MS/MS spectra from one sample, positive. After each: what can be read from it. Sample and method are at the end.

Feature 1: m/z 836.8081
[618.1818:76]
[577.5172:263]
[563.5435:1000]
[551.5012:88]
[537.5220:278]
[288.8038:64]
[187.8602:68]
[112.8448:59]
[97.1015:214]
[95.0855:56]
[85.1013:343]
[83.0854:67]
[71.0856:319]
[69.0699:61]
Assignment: Fragments: 551.5012 C35H67O4+, 537.5220 C35H69O3+, 97.1015 C7H13+, 85.1013 C6H13+, 83.0854 C6H11+, 71.0856 C5H11+. The ion is C53H106NO5+.

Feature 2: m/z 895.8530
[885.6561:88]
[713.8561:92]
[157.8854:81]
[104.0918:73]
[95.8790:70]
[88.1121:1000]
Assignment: Best ion formula, uncertain: C56H112NO6+. What was isolated is the M+1 isotope of that ion. Estimated probability 0.84.

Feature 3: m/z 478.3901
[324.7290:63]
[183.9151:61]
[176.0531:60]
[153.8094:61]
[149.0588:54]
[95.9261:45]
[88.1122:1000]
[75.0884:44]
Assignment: Best ion formula, uncertain: C29H52NO4+. Estimated probability 0.73.

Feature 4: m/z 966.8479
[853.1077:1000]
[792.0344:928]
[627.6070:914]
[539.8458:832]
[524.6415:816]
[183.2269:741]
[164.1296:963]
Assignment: Best ion formula, uncertain: C62H112NO6+. Much of the strong signal is not assigned to this ion.

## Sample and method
Sample origin: Homo sapiens
Instrument: Thermo Q Exactive Orbitrap
Study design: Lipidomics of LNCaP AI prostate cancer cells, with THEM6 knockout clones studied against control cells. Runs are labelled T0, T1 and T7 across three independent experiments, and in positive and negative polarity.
Strain: LNCaP AI
Material: LNCaP AI cells
Method: positive polarity, reversed-phase C18
Extract: butanol-methanol (1:1)
Sample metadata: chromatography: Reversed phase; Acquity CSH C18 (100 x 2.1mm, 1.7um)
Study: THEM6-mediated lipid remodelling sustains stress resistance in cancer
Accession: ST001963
